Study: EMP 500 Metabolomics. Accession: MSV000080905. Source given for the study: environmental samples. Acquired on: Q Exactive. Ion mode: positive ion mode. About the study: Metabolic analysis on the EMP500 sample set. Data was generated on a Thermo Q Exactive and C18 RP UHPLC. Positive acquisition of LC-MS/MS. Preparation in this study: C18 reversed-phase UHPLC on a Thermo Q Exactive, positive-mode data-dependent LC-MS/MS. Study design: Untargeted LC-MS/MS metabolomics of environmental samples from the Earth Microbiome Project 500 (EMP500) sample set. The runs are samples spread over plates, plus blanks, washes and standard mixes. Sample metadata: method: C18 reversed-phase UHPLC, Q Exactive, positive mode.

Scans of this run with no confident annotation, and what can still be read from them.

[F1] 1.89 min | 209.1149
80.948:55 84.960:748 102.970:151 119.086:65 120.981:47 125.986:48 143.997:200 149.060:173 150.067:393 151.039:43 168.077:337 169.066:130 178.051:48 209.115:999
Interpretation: Ion formula probably C10H18NaO3+. This spectrum alone may not be enough to confirm it.

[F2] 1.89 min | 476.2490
80.948:51 81.070:116[C6H9+] 84.081:131 89.060:128[C4H9O2+] 99.044:109[C5H7O2+] 102.091:130 115.039:62[C5H7O3+] 123.117:508[C9H15+] 159.065:263[C7H11O4+] 187.060:126[C8H11O5+] 216.123:999[C10H18NO4+] 244.118:405[C11H18NO5+] 262.128:671[C11H20NO6+] 476.249:481[precursor]
Interpretation: Ion formula probably C22H38NO10+. This spectrum alone may not be enough to confirm it. (p = 0.51)

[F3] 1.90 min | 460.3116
87.044:79[C4H7O2+] 89.060:999[C4H9O2+] 133.086:855[C6H13O3+] 177.112:243[C8H17O4+] 221.139:50[C10H21O5+] 371.228:41[C16H35O9+ loss of C4H11NO] 415.254:303[C18H39O10+ loss of C2H7N] 416.258:46 460.312:102[precursor]
Interpretation: [M+NH4]+ of C20H42O10; best candidate, uncertain: PEG-10EO, CCOCCOCCOCCOCCOCCOCCOCCOCCOCCO. (p = 0.55).
Candidates for C20H42O10 [M+NH4]+, with the chance of each: PEG-10EO, CCOCCOCCOCCOCCOCCOCCOCCOCCOCCO 55%; other 45%

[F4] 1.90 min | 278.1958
80.948:107 86.096:51[C5H12N+] 97.065:208[C6H9O+] 99.044:79[C5H7O2+] 115.076:97[C6H11O2+] 123.080:999[C8H11O+] 149.023:89 181.123:485[C11H17O2+ loss of C2H11NO3] 215.127:65[C11H19O4+ loss of C2H9NO] 232.878:97 250.889:68
Interpretation: Ion formula probably C13H28NO5+. A better scan would help confirm this. (p = 0.89)

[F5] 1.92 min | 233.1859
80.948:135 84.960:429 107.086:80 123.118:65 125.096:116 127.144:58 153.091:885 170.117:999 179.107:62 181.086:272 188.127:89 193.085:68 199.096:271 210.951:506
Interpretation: Ion formula probably C11H25N2O3+. Some main peaks are unassigned, so the spectrum may be mixed.

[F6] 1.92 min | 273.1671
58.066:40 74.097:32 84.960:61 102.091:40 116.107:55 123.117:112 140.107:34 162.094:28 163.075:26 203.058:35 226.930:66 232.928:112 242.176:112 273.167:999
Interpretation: Ion formula probably C12H26NaO5+. Another ion of the same compound would help confirm this.

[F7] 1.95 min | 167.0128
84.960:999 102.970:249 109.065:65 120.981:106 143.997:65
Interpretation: Reads as inorganic or metal-containing ion. (p = 0.80)

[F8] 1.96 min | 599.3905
81.070:103[C6H9+] 84.081:476[C5H10N+] 102.091:307[C5H12NO+] 116.107:227[C6H14NO+] 123.117:334[C9H15+] 159.065:196[C7H11O4+] 166.159:103[C11H20N+] 184.170:742[C11H22NO+] 202.107:205[C9H16NO4+] 216.123:999[C10H18NO4+] 285.181:73[C14H25N2O4+] 298.201:352[C16H28NO4+] 302.195:109[C15H28NO5+] 599.391:576[precursor]
Interpretation: Ion formula probably C31H55N2O9+. (p = 0.67)

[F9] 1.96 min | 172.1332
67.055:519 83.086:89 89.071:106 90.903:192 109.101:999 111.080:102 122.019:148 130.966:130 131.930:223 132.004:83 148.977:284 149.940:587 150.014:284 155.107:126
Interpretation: Ion C9H18NO2+, likely [M+NH4]+ of C9H14O2; structure open.

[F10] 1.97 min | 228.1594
71.049:170[C4H7O+] 81.070:502[C6H9+] 84.960:193 95.086:192[C7H11+] 109.065:162[C7H9O+] 123.081:520[C8H11O+] 123.117:420[C9H15+] 125.096:170[C8H13O+] 133.101:227[C10H13+ loss of C2H9NO3] 139.111:223[C9H15O+ loss of C3H7NO2] 163.940:999 165.091:243[C10H13O2+ loss of C2H9NO] 181.951:508 183.103:190[C10H15O3+ loss of C2H7N]
Interpretation: Ion formula probably C12H22NO3+. (p = 0.85)

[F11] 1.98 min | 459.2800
81.070:89[C6H9+] 84.081:80 87.044:78[C4H7O2+] 89.060:999[C4H9O2+ from *CCOCCO] 99.045:58[C5H7O2+] 102.091:93 115.039:81[C5H7O3+] 123.117:318[C9H15+] 133.086:566[C6H13O3+ from *CCOCCOCCO] 159.065:121[C7H11O4+] 177.112:119[C8H17O4+ from *CCOCCOCCOCCO] 189.076:91[C8H13O5+] 216.123:761 246.133:389
Interpretation: [M+H]+ of C20H42O11, probably decaethylene glycol, OCCOCCOCCOCCOCCOCCOCCOCCOCCOCCO. Class: Organooxygen compounds. (p = 0.76).
Candidates for C20H42O11 [M+H]+, with the chance of each: decaethylene glycol, OCCOCCOCCOCCOCCOCCOCCOCCOCCOCCO 76%; other 24%

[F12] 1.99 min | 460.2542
81.070:141[C6H9+] 84.081:116[C5H10N+] 89.060:122[C4H9O2+] 99.044:182[C5H7O2+] 101.023:87[C4H5O3+] 102.091:130[C5H12NO+] 115.039:82[C5H7O3+] 123.117:335[C9H15+] 145.050:70[C6H9O4+] 159.065:106[C7H11O4+] 189.076:194[C8H13O5+] 216.123:426[C10H18NO4+] 246.134:999[C11H20NO5+] 460.255:387[precursor]
Interpretation: Ion formula probably C22H38NO9+. (p = 0.87)

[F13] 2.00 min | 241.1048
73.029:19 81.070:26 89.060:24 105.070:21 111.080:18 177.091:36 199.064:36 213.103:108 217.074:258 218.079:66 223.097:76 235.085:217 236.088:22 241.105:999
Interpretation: The ion is C10H18NaO5+. Another ion of the same compound would help confirm this.

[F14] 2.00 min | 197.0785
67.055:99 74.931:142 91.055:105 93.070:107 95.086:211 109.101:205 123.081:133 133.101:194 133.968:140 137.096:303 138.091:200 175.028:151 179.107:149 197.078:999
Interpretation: Ion formula probably C8H14NaO4+. This spectrum alone may not be enough to confirm it.

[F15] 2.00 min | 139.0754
55.055:148[C4H7+ loss of C4H4O2] 56.965:999 67.055:122[C5H7+ loss of C3H4O2] 74.097:246 83.086:155[C6H11+ loss of C2O2] 91.054:115[C7H7+ loss of CH4O2] 93.070:321[C7H9+ loss of CH2O2] 95.049:135[C6H7O+ loss of C2H4O] 97.065:288[C6H9O+ loss of C2H2O] 100.024:159 111.080:175[C7H11O+ loss of CO] 116.966:209 121.065:273[C8H9O+ loss of H2O] 139.076:449[precursor]
Interpretation: The ion is C8H11O2+. (p = 0.93)

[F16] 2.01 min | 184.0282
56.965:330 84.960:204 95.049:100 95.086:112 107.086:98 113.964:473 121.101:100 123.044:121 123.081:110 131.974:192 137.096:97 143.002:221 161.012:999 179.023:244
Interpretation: No confident match or formula.

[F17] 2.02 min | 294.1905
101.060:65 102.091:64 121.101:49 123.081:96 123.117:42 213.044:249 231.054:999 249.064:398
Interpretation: Ion formula probably C13H28NO6+. A better scan would help confirm this. Some main peaks are unassigned, so the spectrum may be mixed.

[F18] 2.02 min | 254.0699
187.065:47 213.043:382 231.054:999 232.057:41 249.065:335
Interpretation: Reads as metal adduct ion. (p = 0.73)

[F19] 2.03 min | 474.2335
81.070:117[C6H9+] 84.081:104[C5H10N+] 99.044:90[C5H7O2+] 102.091:87[C5H12NO+] 115.039:67[C5H7O3+] 123.117:352[C9H15+] 159.065:81[C7H11O4+] 203.055:231[C8H11O6+] 216.123:312[C10H18NO4+] 220.082:45[C8H14NO6+] 260.113:999[C11H18NO6+] 261.116:50 474.234:379[precursor]
Interpretation: Ion formula probably C22H36NO10+. (p = 0.70)

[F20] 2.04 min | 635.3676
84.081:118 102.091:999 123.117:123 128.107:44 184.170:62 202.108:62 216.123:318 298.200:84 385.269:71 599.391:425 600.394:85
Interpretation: Losses from the precursor: HCl to 599.391. Small ions: 123.117 C9H15+, 102.091 C5H12NO+, 84.081 C5H10N+.

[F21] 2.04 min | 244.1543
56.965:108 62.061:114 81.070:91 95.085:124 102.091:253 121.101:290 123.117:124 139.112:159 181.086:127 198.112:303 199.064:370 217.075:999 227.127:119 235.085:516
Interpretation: Ion formula probably C12H22NO4+.

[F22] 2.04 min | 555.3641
58.066:819[C3H8N+] 81.070:106[C6H9+] 84.081:526[C5H10N+] 115.039:95[C5H7O3+] 123.117:498[C9H15+] 140.143:897[C9H18N+] 159.066:223[C7H11O4+] 166.159:257[C11H20N+] 202.107:83[C9H16NO4+] 216.123:999[C10H18NO4+] 298.201:590[C16H28NO4+] 341.244:490[C18H33N2O4+] 423.324:129[C24H43N2O4+] 555.368:941[precursor]
Interpretation: Ion C29H51N2O8+, likely [M+H]+ of C29H50N2O8; structure open. (p = 0.88)

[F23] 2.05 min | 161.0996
55.055:62[C4H7+] 67.055:28[C5H7+ loss of C3H10OS] 69.070:445[C5H9+ loss of C3H8OS] 77.006:194[C2H5OS+ loss of C6H12] 83.086:35[C6H11+ loss of C2H6OS] 84.960:60 91.021:37[C3H7OS+ loss of C5H10] 97.101:61[C7H13+ loss of CH4OS] 101.042:19[C5H9S+ loss of C3H8O] 109.101:37[C8H13+ loss of H4OS] 111.117:80[C8H15+ loss of H2OS] 116.058:28 137.987:21 161.100:999[precursor]
Interpretation: Ion C8H17OS+, likely [M+H]+ of C8H16OS; structure open. (p = 0.83).
Candidates for C8H16OS [M+H]+, with the chance of each: 1-sulfinyloctane, CCCCCCCC=S=O 22%; 3-butyl-1-oxido-2,3,4,5-tetrahydrothiophen-1-ium, CCCCC1CC[S+]([O-])C1 4%; 2,4,6-trimethylthiane 1-oxide, CC1CC(C)S(=O)C(C)C1 4%; other 70%

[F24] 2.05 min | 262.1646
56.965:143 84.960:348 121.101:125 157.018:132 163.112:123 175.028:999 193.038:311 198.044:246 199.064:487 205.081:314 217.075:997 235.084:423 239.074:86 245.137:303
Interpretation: The ion is C12H24NO5+. A better scan would help confirm this. Some main peaks are unassigned, so the spectrum may be mixed.

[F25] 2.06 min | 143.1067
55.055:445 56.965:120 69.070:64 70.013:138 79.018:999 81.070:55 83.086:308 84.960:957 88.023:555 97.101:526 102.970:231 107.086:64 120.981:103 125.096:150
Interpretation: Ion C8H15O2+, likely [M+H]+ of C8H14O2; structure open. Some main peaks are unassigned, so the spectrum may be mixed.

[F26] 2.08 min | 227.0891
69.070:288[C5H9+] 79.055:367[C6H7+] 81.070:321[C6H9+] 93.070:391[C7H9+] 95.086:242[C7H11+] 107.085:216[C8H11+] 121.101:999 123.080:203[C8H11O+] 135.117:314 139.112:293 145.102:352 163.112:384 163.940:285 227.089:515[precursor]
Interpretation: Ion C9H16NaO5+, likely [M+Na]+ of C9H16O5; structure open. Another ion of the same compound would help confirm this. (p = 0.78)

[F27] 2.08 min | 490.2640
81.070:71[C6H9+] 84.081:77[C5H10N+] 87.044:141[C4H7O2+] 89.060:999[C4H9O2+] 115.039:72[C5H7O3+] 123.117:263[C9H15+] 133.086:531[C6H13O3+] 159.065:69[C7H11O4+] 177.112:146[C8H17O4+] 216.123:340[C10H18NO4+] 244.118:122[C11H18NO5+] 258.133:309[C12H20NO5+] 276.144:344[C12H22NO6+] 490.265:259[precursor]
Interpretation: Ion formula probably C23H40NO10+. (p = 0.82)

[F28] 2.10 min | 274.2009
58.066:154[C3H8N+] 72.081:331[C4H10N+] 74.060:424[C3H8NO+] 81.070:305[C6H9+] 84.960:69 100.076:774[C5H10NO+] 123.117:999[C9H15+] 156.138:279[C9H18NO+] 193.122:64[C12H17O2+ loss of C2H11NO2] 219.091:109 221.062:66 232.929:121 239.072:440 257.083:131
Interpretation: Ion C14H28NO4+, likely [M+H]+ of C14H27NO4; structure open. (p = 0.72)

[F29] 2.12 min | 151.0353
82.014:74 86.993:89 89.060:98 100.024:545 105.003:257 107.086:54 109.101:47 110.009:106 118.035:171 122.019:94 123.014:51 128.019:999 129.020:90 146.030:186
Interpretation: Likely magnesium adduct ion: MgC5H7N2O2+. (p = 0.79)
